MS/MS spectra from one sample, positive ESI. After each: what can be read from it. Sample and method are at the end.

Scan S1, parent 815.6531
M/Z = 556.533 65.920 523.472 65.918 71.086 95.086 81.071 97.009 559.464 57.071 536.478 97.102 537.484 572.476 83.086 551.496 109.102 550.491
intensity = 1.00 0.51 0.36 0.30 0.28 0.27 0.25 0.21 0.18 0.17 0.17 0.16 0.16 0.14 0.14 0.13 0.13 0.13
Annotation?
Ion formula C49H92KO6+; adduct and structure open. This ion alone may not settle the call. Retention time: 20.0 min. Collision energy 27.5.

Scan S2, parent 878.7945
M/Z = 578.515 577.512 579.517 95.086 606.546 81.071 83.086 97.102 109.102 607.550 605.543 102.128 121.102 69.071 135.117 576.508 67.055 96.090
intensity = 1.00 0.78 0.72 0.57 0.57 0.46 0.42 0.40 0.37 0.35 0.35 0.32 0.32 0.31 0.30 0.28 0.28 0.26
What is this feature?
Fragments with one fitting formula: 135.117 C10H15+, 121.102 C9H13+, 109.102 C8H13+, 102.128 C6H16N+, 97.102 C7H13+, 95.086 C7H11+, 83.086 C6H11+, 81.071 C6H9+, 69.071 C5H9+, 67.055 C5H7+. The spectrum may be mixed. Retention time: 20.1 min. Collision energy 27.5.

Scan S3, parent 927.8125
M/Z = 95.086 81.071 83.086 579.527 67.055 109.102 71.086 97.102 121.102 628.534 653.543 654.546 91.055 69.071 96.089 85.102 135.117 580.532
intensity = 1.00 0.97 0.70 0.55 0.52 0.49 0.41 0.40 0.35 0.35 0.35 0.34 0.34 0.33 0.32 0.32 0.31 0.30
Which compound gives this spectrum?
Ion formula probably C58H107N2O6+. This ion alone may not settle the call. Confidence 0.64. Retention time: 20.1 min. Collision energy 27.5.
Fragment ions: 67.055 C5H7+; 69.071 C5H9+; 71.086 C5H11+; 81.071 C6H9+; 83.086 C6H11+; 85.102 C6H13+; 91.055 C7H7+; 95.086 C7H11+; 97.102 C7H13+; 109.102 C8H13+; 121.102 C9H13+; 135.117 C10H15+; 579.527 C39H67N2O+; 580.532 C36H70NO4+; 628.534 C40H70NO4+; 653.543 C42H71NO4+•

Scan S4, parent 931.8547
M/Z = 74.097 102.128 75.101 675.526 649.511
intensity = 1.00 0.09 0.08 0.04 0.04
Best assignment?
Fragments with one fitting formula: 102.128 C6H16N+, 74.097 C4H12N+. Retention time: 20.2 min. Collision energy 27.5.

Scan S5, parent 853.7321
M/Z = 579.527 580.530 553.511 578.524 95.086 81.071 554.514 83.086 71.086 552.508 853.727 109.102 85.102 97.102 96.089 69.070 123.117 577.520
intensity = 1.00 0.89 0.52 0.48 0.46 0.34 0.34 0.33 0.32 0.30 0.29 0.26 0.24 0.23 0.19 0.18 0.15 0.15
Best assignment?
Fragments with one fitting formula: 123.117 C9H15+, 109.102 C8H13+, 97.102 C7H13+, 95.086 C7H11+, 85.102 C6H13+, 83.086 C6H11+, 81.071 C6H9+, 71.086 C5H11+, 69.070 C5H9+. The spectrum may be mixed. Retention time: 21.6 min. Collision energy 27.5.

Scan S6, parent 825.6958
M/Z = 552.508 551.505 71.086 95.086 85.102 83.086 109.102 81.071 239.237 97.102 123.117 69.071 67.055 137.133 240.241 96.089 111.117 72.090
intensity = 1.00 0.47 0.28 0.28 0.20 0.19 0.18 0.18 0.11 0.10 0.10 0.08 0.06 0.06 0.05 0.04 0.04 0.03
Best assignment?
Ion formula C51H94NaO6+; adduct and structure open. Likely class: Glycerolipids. This ion alone may not settle the call. Confidence 0.98. The spectrum may be mixed. Retention time: 21.7 min. Collision energy 27.5.
Fragment ions: 67.055 C5H7+; 69.071 C5H9+; 71.086 C5H11+; 81.071 C6H9+; 83.086 C6H11+; 85.102 C6H13+; 95.086 C7H11+; 97.102 C7H13+; 109.102 C8H13+; 111.117 C8H15+; 123.117 C9H15+; 137.133 C10H17+; 239.237 C16H31O+

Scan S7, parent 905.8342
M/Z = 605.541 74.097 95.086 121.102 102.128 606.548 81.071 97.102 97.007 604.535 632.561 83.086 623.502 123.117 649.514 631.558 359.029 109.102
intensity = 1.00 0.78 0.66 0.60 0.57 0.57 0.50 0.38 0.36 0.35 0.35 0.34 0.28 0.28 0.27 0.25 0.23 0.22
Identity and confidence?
Ion formula probably C61H109O4+. Much of the strong signal is not assigned to this ion. Retention time: 21.8 min. Collision energy 27.5.

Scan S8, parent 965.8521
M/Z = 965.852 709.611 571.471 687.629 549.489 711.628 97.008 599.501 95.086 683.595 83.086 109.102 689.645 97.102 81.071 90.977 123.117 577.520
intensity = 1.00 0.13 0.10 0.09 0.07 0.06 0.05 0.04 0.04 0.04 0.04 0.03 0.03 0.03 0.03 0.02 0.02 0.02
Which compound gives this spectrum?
Ion formula C61H114NaO6+; adduct and structure open. Likely class: Glycerolipids. Confidence 0.96. Retention time: 23.9 min. Collision energy 27.5.
Fragment ions: 81.071 C6H9+; 83.086 C6H11+; 95.086 C7H11+; 97.102 C7H13+; 109.102 C8H13+; 123.117 C9H15+; 571.471 C35H64NaO4+; 687.629 C43H84NaO4+; 711.628 C45H84NaO4+; 965.852 C61H114NaO6+ (precursor)

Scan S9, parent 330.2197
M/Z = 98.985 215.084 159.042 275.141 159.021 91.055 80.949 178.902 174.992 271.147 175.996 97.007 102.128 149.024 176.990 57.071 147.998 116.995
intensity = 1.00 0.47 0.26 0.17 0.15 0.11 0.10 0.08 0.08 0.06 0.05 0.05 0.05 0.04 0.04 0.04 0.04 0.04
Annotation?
Fragments with one fitting formula: 102.128 C6H16N+, 91.055 C7H7+. The spectrum may be mixed. Retention time: 27.6 min. Collision energy 27.5.

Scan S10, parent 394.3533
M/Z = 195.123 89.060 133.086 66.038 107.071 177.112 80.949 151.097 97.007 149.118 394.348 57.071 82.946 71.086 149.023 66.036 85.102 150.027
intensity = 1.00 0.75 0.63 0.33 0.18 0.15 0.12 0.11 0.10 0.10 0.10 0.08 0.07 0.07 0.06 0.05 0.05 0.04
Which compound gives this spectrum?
Likely formula C21H44O5 ([M+NH4]+, ion C21H48NO5+). Likely class: Organooxygen compounds. Confidence 0.89. Retention time: 28.7 min. Collision energy 27.5.
Ranked candidates for C21H44O5 [M+NH4]+: 23% 2-[2-[2-(2-tridecoxyethoxy)ethoxy]ethoxy]ethanol, CCCCCCCCCCCCCOCCOCCOCCOCCO; 4% CCCCCCCCCCCC(C)OCCOCCOCCOCCO (in silico); 73% other
Fragment ions: 57.071 C4H9+; 71.086 C5H11+; 85.102 C6H13+; 107.071 C4H11O3+; 149.118 C7H17O3+; 151.097 C6H15O4+; 195.123 C8H19O5+

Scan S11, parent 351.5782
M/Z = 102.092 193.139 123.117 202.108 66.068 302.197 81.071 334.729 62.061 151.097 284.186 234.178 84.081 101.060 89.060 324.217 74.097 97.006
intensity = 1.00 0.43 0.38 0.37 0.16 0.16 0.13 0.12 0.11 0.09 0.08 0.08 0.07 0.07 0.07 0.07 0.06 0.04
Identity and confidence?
Fragments with one fitting formula: 123.117 C9H15+, 102.092 C5H12NO+, 101.060 C5H9O2+, 89.060 C4H9O2+, 84.081 C5H10N+, 81.071 C6H9+, 74.097 C4H12N+, 62.061 C2H8NO+. The spectrum may be mixed. Retention time: 29.5 min. Collision energy 27.5.

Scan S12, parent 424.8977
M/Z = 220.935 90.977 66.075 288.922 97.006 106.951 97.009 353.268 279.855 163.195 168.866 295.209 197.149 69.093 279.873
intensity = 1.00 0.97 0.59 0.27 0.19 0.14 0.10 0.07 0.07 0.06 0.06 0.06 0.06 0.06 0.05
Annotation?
Reads as inorganic or metal-containing ion. Confidence 0.80. Retention time: 33.0 min. Collision energy 27.5.

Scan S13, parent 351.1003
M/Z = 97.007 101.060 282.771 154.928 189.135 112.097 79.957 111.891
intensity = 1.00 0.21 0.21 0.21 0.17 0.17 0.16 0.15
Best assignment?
Ion formula C19H20KO4+; adduct and structure open. This ion alone may not settle the call. Much of the strong signal is not assigned to this ion. Retention time: 33.0 min. Collision energy 27.5.

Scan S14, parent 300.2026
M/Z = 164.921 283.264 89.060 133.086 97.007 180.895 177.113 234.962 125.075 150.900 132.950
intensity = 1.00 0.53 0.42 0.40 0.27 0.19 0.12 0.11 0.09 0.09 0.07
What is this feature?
Ion formula probably C12H30NO7+. The call may need more than this one scan. Much of the strong signal is not assigned to this ion. The spectrum may be mixed. Retention time: 33.8 min. Collision energy 27.5.

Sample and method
Organism or sample type: Homo sapiens
Mass spectrometer: Thermo Q Exactive Orbitrap
Preparation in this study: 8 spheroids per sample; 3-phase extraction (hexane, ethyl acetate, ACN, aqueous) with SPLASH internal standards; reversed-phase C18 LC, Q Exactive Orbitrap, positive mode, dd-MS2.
Extract: hexane phase
Material: Adipocyte spheroids
Time: day 12
Method: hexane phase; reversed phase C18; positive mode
Strain: TERT-hWA
Treatment: adipogenic differentiation cocktail
Study: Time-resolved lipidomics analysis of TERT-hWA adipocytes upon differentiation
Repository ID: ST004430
